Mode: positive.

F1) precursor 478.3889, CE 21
71.086  4% C5H11+
88.112  100% C5H14N+
478.389  11% C29H52NO4+ (precursor)
Annotation?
Ion formula probably C29H52NO4+. (p = 0.74). Observed at 1639 s.

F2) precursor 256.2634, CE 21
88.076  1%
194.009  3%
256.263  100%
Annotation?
Ion formula C16H34NO+; adduct and structure open. A better scan would help confirm this. Observed at 1639 s.

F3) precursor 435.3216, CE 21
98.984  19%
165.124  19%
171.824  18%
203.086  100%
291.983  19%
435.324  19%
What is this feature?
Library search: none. Ranked ion formulas (unconfirmed): C25H43N2O4+ (score 0.37, explains 53%). Observed at 1640 s.

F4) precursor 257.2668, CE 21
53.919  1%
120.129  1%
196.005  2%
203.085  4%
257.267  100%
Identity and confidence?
Ion formula probably C16H34NO+. The selected precursor is its M+1 isotope peak. Observed at 1640 s.

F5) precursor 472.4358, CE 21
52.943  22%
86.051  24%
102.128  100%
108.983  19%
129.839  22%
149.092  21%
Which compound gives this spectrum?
Ion formula probably C28H58NO4+. A better scan would help confirm this. Much of the strong signal is not assigned to this ion. Observed at 1640 s.

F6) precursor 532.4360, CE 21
57.027  17%
78.898  14%
142.123  100% C8H16NO+
307.961  16%
413.266  23%
Identity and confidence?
Ion formula probably C33H58NO4+. (p = 0.50). Observed at 1640 s.

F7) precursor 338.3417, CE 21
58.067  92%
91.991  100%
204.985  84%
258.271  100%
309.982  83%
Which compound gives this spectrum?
Ion formula C22H44NO+; adduct and structure open. A better scan would help confirm this. Much of the strong signal is not assigned to this ion. Observed at 1640 s.

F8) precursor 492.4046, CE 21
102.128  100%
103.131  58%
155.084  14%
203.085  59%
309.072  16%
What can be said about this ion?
Ion formula probably C30H54NO4+. A better scan would help confirm this. Observed at 1641 s.

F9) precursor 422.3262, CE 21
77.100  16%
149.023  100% C8H5O3+
167.034  27% C8H7O4+
208.088  17%
391.284  50% C24H39O4+ loss of CH5N
Identity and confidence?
Ion formula probably C25H44NO4+. (p = 0.71). Observed at 1641 s.

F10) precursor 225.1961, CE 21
100.112  6% C6H14N+
102.128  2% C6H16N+
122.933  1%
131.038  1%
154.159  1% C10H20N+ loss of C3H5NO
225.196  100% C13H25N2O+ (precursor)
What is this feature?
C13H25N2O+; most likely C13H24N2O as [M+H]+. No structure assigned. (p = 0.78). Observed at 1641 s.
Chance of each structure for C13H24N2O [M+H]+: Dicyclohexylurea, O=C(NC1CCCCC1)NC1CCCCC1, p=36%; something else, p=64%

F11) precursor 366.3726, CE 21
96.013  1%
208.874  1%
284.295  6% C18H38NO+ loss of C6H10
366.373  100% C24H48NO+ (precursor)
What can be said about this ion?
Ion formula probably C24H48NO+. (p = 0.82). Observed at 1642 s.

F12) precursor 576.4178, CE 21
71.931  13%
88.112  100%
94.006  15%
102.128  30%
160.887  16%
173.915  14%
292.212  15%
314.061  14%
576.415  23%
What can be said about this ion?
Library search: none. Formula: undetermined. Observed at 1642 s.

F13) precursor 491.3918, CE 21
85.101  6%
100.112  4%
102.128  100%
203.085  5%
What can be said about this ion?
Ion formula probably C30H52NO4+. The selected precursor is its M+1 isotope peak. (p = 0.69). Observed at 1642 s.

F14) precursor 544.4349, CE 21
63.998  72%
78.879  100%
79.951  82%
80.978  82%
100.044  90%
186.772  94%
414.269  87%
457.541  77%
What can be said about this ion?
Ion formula probably C34H58NO4+. A better scan would help confirm this. Much of the strong signal is not assigned to this ion. Observed at 1642 s.

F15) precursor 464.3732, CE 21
74.096  100% C4H12N+
464.373  9% C28H50NO4+ (precursor)
Which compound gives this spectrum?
Ion formula probably C28H50NO4+. (p = 0.78). Observed at 1642 s.

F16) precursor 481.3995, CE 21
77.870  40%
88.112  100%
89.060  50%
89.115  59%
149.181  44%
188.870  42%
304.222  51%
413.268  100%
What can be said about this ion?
Ion formula probably C28H53N2O4+. This ion alone may not settle the call. Much of the strong signal is not assigned to this ion. Observed at 1643 s.

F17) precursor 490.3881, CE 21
96.922  4%
100.112  100% C6H14N+
102.128  10% C6H16N+
107.046  4%
149.160  4%
334.061  5%
378.190  7%
381.317  5%
434.255  6%
480.385  4%
Which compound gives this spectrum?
Ion formula probably C30H52NO4+. A better scan would help confirm this. (p = 0.81). Observed at 1643 s.

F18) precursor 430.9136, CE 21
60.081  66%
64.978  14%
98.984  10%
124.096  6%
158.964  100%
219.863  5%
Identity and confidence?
Reads as inorganic or metal-containing ion. (p = 0.80) The spectrum may be mixed. Observed at 1643 s.

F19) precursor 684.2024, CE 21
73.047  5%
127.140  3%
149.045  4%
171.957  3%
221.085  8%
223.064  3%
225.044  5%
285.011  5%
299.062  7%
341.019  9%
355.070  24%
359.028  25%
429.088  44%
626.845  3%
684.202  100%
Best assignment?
Reads as siloxane background ion. (p = 0.95). Observed at 1644 s.

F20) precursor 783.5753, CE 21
109.094  7%
122.021  6%
155.942  6%
184.940  6%
276.279  6%
362.199  6%
385.252  6% C28H33O+
393.298  100% C22H42NaO4+
413.266  54% C24H38NaO4+
747.259  8%
783.569  9% C46H80NaO8+ (precursor)
What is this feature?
C46H80NaO8+; most likely C46H80O8 as [M+Na]+. No structure assigned. A better scan would help confirm this. (p = 0.78). Observed at 1644 s.

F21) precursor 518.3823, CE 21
79.097  12%
128.107  100% C7H14NO+
342.223  11%
383.164  11%
499.935  12%
Which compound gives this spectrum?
Ion formula probably C31H52NO5+. A better scan would help confirm this. (p = 0.82). Observed at 1645 s.

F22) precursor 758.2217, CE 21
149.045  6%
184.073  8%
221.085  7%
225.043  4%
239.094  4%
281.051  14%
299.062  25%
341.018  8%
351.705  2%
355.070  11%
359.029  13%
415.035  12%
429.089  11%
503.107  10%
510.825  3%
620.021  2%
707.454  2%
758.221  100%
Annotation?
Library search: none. Formula: undetermined. Observed at 1646 s.

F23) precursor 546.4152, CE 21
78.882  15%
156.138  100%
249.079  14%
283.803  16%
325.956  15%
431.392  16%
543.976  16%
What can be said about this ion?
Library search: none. Ranked ion formulas (unconfirmed): C33H56NO5+ (score 0.14, explains 41%). The spectrum may be mixed. Observed at 1647 s.

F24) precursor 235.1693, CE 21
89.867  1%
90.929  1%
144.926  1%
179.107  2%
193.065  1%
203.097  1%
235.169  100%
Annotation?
Ion formula probably C15H23O2+. Observed at 1647 s.

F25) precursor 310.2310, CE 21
55.057  3%
57.985  3%
114.037  3% C5H8NS+
125.107  23% C7H13N2+
207.185  51% C13H23N2+
310.231  100% C17H32N3S+ (precursor)
Which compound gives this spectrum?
Ion formula probably C17H32N3S+. (p = 0.69). Observed at 1648 s.
Chance of each structure for C17H31N3S [M+H]+: N,N'-dicyclohexylthiomorpholine-4-carboximidamide, C1CCC(N=C(NC2CCCCC2)N2CCSCC2)CC1, p=28%; something else, p=72%

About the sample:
Species: Homo sapiens; human cytomegalovirus
MS platform: Thermo Orbitrap Exploris 240
Sample metadata: treatment: HCMV infection with vehicle (water); method: positive mode, reversed phase C18; time: 72 hours post infection; strain: primary human foreskin fibroblasts (HFF); material: cultured primary fibroblast cells; chromatography: Reversed phase; Phenomenex Kinetex C18 (100 x 2.1mm,2.6um)
Project: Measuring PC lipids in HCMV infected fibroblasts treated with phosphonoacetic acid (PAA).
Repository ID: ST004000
